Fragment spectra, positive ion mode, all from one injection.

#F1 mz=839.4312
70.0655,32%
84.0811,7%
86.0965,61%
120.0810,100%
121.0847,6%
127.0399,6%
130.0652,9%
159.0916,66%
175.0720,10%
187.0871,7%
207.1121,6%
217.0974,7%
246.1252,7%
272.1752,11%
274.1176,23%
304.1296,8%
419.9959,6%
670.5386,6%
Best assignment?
Low-mass fragments fit 159.0916 C10H11N2+, 130.0652 C9H8N+, 127.0399 C6H7O3+, 86.0965 C5H12N+, 84.0811 C5H10N+, 70.0655 C4H8N+. Retention 3.5 min.

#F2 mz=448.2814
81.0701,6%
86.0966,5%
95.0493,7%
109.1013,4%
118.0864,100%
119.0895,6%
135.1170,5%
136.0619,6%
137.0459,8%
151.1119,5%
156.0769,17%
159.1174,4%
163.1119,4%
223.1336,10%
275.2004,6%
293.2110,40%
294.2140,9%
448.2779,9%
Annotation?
Candidate ion formulas, none certain: C24H38N3O5+, score 0.16. Low-mass fragments fit 156.0769 C6H10N3O2+, 118.0864 C5H12NO2+, 95.0493 C6H7O+, 81.0701 C6H9+. Retention 3.6 min.

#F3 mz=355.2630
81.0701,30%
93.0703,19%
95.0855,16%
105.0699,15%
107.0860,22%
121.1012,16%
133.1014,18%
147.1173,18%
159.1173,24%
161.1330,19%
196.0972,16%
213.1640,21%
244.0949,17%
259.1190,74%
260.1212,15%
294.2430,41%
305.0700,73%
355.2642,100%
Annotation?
Low-mass fragments fit 161.1330 C12H17+, 159.1173 C12H15+, 147.1173 C11H15+, 133.1014 C10H13+, 121.1012 C9H13+, 107.0860 C8H11+, 105.0699 C8H9+, 95.0855 C7H11+, 93.0703 C7H9+, 81.0701 C6H9+. Retention 3.5 min.

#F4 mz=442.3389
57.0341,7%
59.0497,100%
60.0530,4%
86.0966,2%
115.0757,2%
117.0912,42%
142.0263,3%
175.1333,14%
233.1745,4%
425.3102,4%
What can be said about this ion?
Likely PPG (7), CC(O)COC(C)COC(C)COC(C)COC(C)COC(C)COC(C)CO (C21H44O8, [M+NH4]+). Likely class: Organooxygen compounds. Retention 3.6 min.
Chance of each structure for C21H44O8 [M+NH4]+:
  0.86 PPG (7), CC(O)COC(C)COC(C)COC(C)COC(C)COC(C)COC(C)CO
  0.03 CC(O)COCC(C)OCC(C)OCC(C)OCC(C)OCC(C)OCC(C)O
  0.11 none of these
Peak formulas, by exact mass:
  57.0341: C3H5O+
  59.0497: C3H7O+
  117.0912: C6H13O2+
  175.1333: C9H19O3+
  233.1745: C12H25O4+

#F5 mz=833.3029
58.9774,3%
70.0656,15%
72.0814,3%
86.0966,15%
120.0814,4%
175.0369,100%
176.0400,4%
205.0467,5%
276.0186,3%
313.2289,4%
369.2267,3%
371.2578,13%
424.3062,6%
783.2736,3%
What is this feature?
Low-mass fragments fit 86.0966 C5H12N+, 70.0656 C4H8N+. Retention 3.6 min.

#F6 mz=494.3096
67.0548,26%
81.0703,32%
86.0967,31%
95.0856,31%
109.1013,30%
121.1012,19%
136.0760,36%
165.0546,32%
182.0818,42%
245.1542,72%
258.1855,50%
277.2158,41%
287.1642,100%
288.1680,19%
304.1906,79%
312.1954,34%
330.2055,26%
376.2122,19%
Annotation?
Ion C27H44NO7+, likely [M+H]+ of C27H43NO7; structure open. This scan alone may not settle the call. Retention 3.6 min.
Peak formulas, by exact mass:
  67.0548: C5H7+
  81.0703: C6H9+
  86.0967: C5H12N+
  95.0856: C7H11+
  109.1013: C8H13+
  121.1012: C9H13+
  136.0760: C8H10NO+
  165.0546: C9H9O3+
  182.0818: C9H12NO3+
  245.1542: C16H21O2+
  258.1855: C17H24NO+
  277.2158: C18H29O2+
  287.1642: C18H23O3+
  304.1906: C18H26NO3+
  330.2055: C20H28NO3+
  376.2122: C21H30NO5+

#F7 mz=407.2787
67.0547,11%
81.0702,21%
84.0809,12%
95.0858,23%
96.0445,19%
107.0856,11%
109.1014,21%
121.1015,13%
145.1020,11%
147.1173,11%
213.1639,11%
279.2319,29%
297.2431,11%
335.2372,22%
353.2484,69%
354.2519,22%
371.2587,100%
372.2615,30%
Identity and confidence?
Losses from the precursor: 2 H2O to 371.2587, 3 H2O to 353.2484. Low-mass fragments fit 147.1173 C11H15+, 145.1020 C11H13+, 121.1015 C9H13+, 109.1014 C8H13+, 107.0856 C8H11+, 96.0445 C5H6NO+, 95.0858 C7H11+, 84.0809 C5H10N+, 81.0702 C6H9+, 67.0547 C5H7+. Retention 3.6 min.

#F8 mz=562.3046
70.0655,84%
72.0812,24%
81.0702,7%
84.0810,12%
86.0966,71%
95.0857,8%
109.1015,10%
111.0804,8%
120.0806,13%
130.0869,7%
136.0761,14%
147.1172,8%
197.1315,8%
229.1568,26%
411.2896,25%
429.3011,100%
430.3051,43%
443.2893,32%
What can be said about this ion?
The ion is C27H48NO9S+. Likely class: Steroids and steroid derivatives. Retention 3.7 min.
Peak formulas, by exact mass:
  81.0702: C6H9+
  95.0857: C7H11+
  109.1015: C8H13+
  111.0804: C7H11O+
  147.1172: C11H15+
  443.2893: C23H41NO7+•

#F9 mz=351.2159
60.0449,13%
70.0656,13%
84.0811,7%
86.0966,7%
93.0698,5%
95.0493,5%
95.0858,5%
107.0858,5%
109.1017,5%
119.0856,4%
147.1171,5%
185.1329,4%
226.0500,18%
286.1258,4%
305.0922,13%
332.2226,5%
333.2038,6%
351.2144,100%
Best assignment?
Low-mass fragments fit 147.1171 C11H15+, 119.0856 C9H11+, 109.1017 C8H13+, 107.0858 C8H11+, 95.0858 C7H11+, 93.0698 C7H9+, 86.0966 C5H12N+, 84.0811 C5H10N+, 70.0656 C4H8N+, 60.0449 C2H6NO+. Retention 3.5 min.

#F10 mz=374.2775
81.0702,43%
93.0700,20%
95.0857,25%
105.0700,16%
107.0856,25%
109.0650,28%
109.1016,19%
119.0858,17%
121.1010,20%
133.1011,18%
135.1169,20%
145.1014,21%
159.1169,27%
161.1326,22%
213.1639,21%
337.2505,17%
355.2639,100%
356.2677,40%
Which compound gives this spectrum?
Low-mass fragments fit 161.1326 C12H17+, 159.1169 C12H15+, 145.1014 C11H13+, 135.1169 C10H15+, 133.1011 C10H13+, 121.1010 C9H13+, 119.0858 C9H11+, 109.1016 C8H13+, 109.0650 C7H9O+, 107.0856 C8H11+, 105.0700 C8H9+, 95.0857 C7H11+, 93.0700 C7H9+, 81.0702 C6H9+. Retention 3.6 min.

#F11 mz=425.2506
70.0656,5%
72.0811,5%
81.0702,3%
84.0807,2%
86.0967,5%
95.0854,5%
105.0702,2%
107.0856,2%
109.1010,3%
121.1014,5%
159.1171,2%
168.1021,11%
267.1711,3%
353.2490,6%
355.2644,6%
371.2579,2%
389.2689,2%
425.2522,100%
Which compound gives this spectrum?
Low-mass fragments fit 159.1171 C12H15+, 121.1014 C9H13+, 109.1010 C8H13+, 107.0856 C8H11+, 105.0702 C8H9+, 95.0854 C7H11+, 86.0967 C5H12N+, 84.0807 C5H10N+, 81.0702 C6H9+, 72.0811 C4H10N+, 70.0656 C4H8N+. Retention 3.5 min.

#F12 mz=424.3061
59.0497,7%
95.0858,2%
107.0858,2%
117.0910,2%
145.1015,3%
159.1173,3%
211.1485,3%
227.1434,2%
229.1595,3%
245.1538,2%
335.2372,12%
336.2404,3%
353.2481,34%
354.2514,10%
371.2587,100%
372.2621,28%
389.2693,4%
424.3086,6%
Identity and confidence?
Likely 3-Dehydrocholic acid, CC(CCC(=O)O)C1CCC2C3C(O)CC4CC(=O)CCC4(C)C3CC(O)C12C or a close isomer (C24H38O5, [M+NH4]+). Likely class: Steroids and steroid derivatives. Retention 3.6 min.
Chance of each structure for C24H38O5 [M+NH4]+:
  0.29 3-Dehydrocholic acid, CC(CCC(=O)O)C1CCC2C3C(O)CC4CC(=O)CCC4(C)C3CC(O)C12C
  0.71 none of these
Peak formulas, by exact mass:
  59.0497: C3H7O+
  335.2372: C24H31O+ (H11NO4 lost)
  353.2481: C24H33O2+ (H9NO3 lost)
  371.2587: C24H35O3+ (2 H2O + NH3 lost)
  424.3086: precursor

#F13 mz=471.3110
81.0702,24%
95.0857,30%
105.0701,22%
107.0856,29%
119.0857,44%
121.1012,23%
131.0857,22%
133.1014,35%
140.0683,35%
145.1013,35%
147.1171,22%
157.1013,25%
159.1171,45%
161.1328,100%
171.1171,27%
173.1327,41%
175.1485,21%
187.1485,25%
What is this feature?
Ion C29H43O5+, likely [M+H]+ of C29H42O5; structure open. Retention 3.6 min.
Peak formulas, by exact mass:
  81.0702: C6H9+
  95.0857: C7H11+
  105.0701: C8H9+
  107.0856: C8H11+
  119.0857: C9H11+
  121.1012: C9H13+
  131.0857: C10H11+
  133.1014: C10H13+
  145.1013: C11H13+
  147.1171: C11H15+
  157.1013: C12H13+
  159.1171: C12H15+
  161.1328: C12H17+
  171.1171: C13H15+
  173.1327: C13H17+
  175.1485: C13H19+
  187.1485: C14H19+

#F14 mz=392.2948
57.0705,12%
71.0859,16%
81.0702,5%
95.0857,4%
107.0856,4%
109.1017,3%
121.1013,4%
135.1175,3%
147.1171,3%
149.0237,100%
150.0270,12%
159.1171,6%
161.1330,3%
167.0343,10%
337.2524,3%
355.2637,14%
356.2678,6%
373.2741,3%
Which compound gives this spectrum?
Low-mass fragments fit 159.1171 C12H15+, 71.0859 C5H11+, 57.0705 C4H9+. Retention 3.7 min.

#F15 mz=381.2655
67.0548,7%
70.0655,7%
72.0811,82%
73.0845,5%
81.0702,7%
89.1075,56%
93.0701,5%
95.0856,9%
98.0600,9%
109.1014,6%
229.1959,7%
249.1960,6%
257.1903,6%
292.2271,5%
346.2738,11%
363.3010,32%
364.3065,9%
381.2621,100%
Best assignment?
Low-mass fragments fit 109.1014 C8H13+, 95.0856 C7H11+, 93.0701 C7H9+, 89.1075 C4H13N2+, 81.0702 C6H9+, 72.0811 C4H10N+, 70.0655 C4H8N+, 67.0548 C5H7+. Retention 3.5 min.

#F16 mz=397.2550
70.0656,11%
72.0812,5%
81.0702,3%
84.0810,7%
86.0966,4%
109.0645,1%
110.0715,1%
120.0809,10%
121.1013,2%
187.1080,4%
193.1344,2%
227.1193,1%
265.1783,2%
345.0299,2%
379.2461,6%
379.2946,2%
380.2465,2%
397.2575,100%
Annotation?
Losses from the precursor: H2O to 379.2461. Low-mass fragments fit 121.1013 C9H13+, 86.0966 C5H12N+, 84.0810 C5H10N+, 81.0702 C6H9+, 72.0812 C4H10N+, 70.0656 C4H8N+. Retention 3.6 min.

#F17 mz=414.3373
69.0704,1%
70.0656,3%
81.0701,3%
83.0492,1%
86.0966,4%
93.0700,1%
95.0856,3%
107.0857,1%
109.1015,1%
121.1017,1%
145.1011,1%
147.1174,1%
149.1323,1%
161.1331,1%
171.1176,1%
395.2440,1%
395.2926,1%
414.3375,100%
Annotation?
Best ion formula, uncertain: C27H44NO2+. Retention 3.6 min.
Chance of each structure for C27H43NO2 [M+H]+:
  0.11 Solasodine, CC1CCC2(NC1)OC1CC3C4CC=C5CC(O)CCC5(C)C4CCC3(C)C1C2C
  0.09 Petiline, CC1CCC(C(C)C2CCC3C4CC(=O)C5CC(O)CCC5(C)C4CCC23C)=NC1
  0.06 CC1=C(CCC(C)CN)OC2CC3C4CC=C5CC(O)CCC5(C)C4CCC3(C)C12
  0.74 none of these
Peak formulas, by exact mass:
  69.0704: C5H9+
  70.0656: C4H8N+
  81.0701: C6H9+
  83.0492: C5H7O+
  86.0966: C5H12N+
  93.0700: C7H9+
  95.0856: C7H11+
  107.0857: C8H11+
  109.1015: C8H13+
  121.1017: C9H13+
  145.1011: C11H13+
  147.1174: C11H15+
  149.1323: C11H17+
  161.1331: C12H17+
  171.1176: C13H15+
  414.3375: precursor

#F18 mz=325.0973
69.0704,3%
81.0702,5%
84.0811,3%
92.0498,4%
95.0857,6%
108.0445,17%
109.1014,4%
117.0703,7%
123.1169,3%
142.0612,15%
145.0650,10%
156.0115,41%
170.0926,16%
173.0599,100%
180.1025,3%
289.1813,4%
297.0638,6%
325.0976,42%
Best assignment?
Ion C13H17N4O4S+, likely [M+H]+ of C13H16N4O4S; structure open. Retention 3.5 min.
Peak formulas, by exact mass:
  81.0702: C6H9+
  92.0498: C6H6N+
  95.0857: C7H11+
  108.0445: C6H6NO+
  109.1014: C8H13+
  117.0703: C9H9+
  142.0612: C5H8N3O2+
  145.0650: C10H9O+
  156.0115: C6H6NO2S+
  170.0926: C7H12N3O2+
  173.0599: C11H9O2+
  325.0976: precursor

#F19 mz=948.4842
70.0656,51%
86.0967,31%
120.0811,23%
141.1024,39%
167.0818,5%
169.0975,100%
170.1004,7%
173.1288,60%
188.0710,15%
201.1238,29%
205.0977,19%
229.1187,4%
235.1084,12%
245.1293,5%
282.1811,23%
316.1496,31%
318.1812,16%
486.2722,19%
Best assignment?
Best ion formula, uncertain: C47H66N9O12+. Retention 3.6 min.
Peak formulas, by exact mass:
  70.0656: C4H8N+
  86.0967: C5H12N+
  141.1024: C7H13N2O+
  167.0818: C8H11N2O2+
  169.0975: C8H13N2O2+
  173.1288: C8H17N2O2+
  188.0710: C11H10NO2+
  201.1238: C9H17N2O3+
  205.0977: C11H13N2O2+
  235.1084: C12H15N2O3+
  245.1293: C14H17N2O2+
  282.1811: C14H24N3O3+
  318.1812: C17H24N3O3+

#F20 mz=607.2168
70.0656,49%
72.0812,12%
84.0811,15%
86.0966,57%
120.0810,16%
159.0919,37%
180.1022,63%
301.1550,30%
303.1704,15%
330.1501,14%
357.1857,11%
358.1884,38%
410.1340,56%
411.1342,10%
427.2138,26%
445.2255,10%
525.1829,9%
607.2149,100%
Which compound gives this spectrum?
Low-mass fragments fit 159.0919 C10H11N2+, 86.0966 C5H12N+, 84.0811 C5H10N+, 72.0812 C4H10N+, 70.0656 C4H8N+. Retention 3.5 min.

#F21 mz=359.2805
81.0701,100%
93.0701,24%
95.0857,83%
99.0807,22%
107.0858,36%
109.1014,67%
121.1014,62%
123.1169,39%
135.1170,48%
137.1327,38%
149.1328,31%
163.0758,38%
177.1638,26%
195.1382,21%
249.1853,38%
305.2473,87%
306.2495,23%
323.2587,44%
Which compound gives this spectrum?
Losses from the precursor: 2 H2O to 323.2587. Low-mass fragments fit 149.1328 C11H17+, 137.1327 C10H17+, 135.1170 C10H15+, 123.1169 C9H15+, 121.1014 C9H13+, 109.1014 C8H13+, 107.0858 C8H11+, 99.0807 C6H11O+, 95.0857 C7H11+, 93.0701 C7H9+, 81.0701 C6H9+. Retention 3.6 min.

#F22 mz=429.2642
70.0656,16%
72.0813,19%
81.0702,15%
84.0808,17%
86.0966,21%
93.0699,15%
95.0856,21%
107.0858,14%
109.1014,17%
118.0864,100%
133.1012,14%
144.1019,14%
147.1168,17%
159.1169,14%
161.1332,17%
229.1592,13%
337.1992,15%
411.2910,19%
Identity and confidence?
Low-mass fragments fit 161.1332 C12H17+, 159.1169 C12H15+, 147.1168 C11H15+, 133.1012 C10H13+, 118.0864 C5H12NO2+, 109.1014 C8H13+, 107.0858 C8H11+, 95.0856 C7H11+, 93.0699 C7H9+, 86.0966 C5H12N+, 84.0808 C5H10N+, 81.0702 C6H9+, 72.0813 C4H10N+, 70.0656 C4H8N+. Retention 3.6 min.

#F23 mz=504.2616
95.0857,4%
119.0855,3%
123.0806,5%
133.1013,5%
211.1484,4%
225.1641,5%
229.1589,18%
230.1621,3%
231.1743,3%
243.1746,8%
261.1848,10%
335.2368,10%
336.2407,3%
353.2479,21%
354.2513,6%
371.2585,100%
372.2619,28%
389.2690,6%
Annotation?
The ion is C24H42NO8S+. Retention 3.5 min.

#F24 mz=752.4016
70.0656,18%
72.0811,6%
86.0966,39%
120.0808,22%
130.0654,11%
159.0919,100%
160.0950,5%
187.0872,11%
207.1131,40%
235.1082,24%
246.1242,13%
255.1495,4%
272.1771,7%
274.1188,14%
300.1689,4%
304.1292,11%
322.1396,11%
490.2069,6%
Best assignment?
Low-mass fragments fit 159.0919 C10H11N2+, 130.0654 C9H8N+, 86.0966 C5H12N+, 72.0811 C4H10N+, 70.0656 C4H8N+. Retention 3.5 min.

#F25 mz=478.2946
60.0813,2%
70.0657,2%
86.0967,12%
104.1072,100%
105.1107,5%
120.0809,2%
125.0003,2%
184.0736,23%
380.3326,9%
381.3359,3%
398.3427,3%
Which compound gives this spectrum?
Ion C23H45NO7P+, likely [M+H]+ of C23H44NO7P; structure open. Retention 3.6 min.
Peak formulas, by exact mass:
  86.0967: C5H12N+
  104.1072: C5H14NO+
  184.0736: C5H15NO4P+

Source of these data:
Species: Mus musculus
Instrument: QExactive
Time: 2 weeks
Strain: DBA/2J
Material: feces
Dataset: Mouse Paroxetine administration
